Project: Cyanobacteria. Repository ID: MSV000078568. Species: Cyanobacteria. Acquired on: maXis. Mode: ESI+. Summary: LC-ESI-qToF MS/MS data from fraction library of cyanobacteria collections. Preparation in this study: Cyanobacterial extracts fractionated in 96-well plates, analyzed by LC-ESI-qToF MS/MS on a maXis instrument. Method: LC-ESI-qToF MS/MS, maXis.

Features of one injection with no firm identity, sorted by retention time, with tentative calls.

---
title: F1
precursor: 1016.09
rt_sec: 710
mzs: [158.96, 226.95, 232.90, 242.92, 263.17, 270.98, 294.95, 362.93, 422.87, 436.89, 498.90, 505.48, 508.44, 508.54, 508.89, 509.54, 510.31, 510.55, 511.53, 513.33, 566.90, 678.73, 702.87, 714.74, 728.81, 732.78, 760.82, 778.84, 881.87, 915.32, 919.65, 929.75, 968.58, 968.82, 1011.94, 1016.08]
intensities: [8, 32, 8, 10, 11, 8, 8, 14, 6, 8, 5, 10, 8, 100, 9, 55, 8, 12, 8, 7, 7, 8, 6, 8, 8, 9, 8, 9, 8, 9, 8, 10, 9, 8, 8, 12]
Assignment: Best ion formula, uncertain: C68H139N2O2+. Another ion of the same compound would help confirm this. Estimated probability 0.58.

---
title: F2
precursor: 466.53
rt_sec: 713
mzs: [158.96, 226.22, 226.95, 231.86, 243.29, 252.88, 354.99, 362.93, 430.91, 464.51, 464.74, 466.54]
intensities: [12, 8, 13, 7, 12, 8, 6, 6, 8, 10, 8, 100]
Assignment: Best ion formula, uncertain: C32H68N+. A better scan would help confirm this.

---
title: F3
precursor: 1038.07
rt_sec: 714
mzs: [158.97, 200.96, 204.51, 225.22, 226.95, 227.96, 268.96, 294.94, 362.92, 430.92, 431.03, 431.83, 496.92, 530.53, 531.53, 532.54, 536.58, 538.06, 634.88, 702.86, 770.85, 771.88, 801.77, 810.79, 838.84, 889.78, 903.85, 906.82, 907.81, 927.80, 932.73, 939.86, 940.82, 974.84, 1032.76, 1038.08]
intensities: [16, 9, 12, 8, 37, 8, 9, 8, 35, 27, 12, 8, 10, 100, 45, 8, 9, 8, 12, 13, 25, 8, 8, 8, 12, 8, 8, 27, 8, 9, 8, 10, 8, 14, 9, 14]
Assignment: Best ion formula, uncertain: C68H138N2NaO2+. Another ion of the same compound would help confirm this.

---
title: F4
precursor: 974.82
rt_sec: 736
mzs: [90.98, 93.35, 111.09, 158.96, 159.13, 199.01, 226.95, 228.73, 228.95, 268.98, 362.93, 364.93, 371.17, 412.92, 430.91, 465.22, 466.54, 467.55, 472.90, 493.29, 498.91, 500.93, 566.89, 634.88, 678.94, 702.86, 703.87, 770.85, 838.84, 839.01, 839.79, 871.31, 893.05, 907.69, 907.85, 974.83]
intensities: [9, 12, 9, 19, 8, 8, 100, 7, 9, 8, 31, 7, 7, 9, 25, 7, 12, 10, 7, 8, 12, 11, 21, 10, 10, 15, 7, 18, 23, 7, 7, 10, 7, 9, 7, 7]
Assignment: Best ion formula, uncertain: C63H108NO6+. A better scan would help confirm this.

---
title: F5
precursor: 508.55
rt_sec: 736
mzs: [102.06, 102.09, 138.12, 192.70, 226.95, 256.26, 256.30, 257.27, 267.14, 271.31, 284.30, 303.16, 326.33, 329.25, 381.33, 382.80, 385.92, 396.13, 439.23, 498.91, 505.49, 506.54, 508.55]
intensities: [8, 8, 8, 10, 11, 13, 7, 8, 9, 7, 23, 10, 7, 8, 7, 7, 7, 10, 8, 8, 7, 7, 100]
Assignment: Best ion formula, uncertain: C34H70NO+. A better scan would help confirm this.

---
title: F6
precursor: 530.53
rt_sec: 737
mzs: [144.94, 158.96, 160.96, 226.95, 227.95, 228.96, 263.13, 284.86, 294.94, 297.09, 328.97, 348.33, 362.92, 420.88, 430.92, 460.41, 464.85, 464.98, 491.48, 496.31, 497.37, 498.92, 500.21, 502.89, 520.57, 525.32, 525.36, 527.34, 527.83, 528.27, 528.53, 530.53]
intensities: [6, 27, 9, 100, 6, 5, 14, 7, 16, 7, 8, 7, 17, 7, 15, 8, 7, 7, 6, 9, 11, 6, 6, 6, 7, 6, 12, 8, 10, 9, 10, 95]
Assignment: Best ion formula, uncertain: C34H69NNaO+. Another ion of the same compound would help confirm this.

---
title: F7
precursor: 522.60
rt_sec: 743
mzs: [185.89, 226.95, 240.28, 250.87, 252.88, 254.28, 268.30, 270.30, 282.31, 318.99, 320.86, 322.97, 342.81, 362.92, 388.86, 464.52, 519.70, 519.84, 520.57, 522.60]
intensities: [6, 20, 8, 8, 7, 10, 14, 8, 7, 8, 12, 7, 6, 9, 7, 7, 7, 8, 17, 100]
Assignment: Ion formula C36H76N+; adduct and structure open. A better scan would help confirm this.

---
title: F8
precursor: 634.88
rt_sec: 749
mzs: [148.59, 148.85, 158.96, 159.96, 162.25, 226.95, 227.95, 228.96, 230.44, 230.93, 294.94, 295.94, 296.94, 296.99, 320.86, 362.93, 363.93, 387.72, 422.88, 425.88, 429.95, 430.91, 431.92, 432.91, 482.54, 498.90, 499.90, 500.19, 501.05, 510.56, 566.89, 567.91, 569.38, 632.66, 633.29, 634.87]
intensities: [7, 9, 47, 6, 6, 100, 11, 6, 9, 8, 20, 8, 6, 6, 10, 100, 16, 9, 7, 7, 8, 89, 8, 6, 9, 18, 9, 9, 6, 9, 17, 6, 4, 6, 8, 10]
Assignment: Reads as inorganic or metal-containing ion. A better scan would help confirm this. Estimated probability 0.76.

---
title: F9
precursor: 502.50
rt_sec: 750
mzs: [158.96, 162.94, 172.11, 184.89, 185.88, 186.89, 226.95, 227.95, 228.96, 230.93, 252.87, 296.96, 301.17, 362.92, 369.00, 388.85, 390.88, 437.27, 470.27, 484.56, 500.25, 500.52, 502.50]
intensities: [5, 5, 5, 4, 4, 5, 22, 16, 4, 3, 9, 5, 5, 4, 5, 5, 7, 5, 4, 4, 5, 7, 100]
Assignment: Best ion formula, uncertain: C32H65NNaO+. Another ion of the same compound would help confirm this.

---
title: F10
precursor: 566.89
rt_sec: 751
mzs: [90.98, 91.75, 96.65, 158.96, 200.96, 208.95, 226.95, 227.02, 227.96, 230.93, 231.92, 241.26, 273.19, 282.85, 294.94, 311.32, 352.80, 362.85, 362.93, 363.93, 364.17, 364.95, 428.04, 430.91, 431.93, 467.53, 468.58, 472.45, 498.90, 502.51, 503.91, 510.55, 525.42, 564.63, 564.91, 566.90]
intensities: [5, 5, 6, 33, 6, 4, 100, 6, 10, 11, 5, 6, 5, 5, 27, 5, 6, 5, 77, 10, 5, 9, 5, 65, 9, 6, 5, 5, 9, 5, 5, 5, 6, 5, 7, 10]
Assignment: Reads as inorganic or metal-containing ion. A better scan would help confirm this. Estimated probability 0.71.
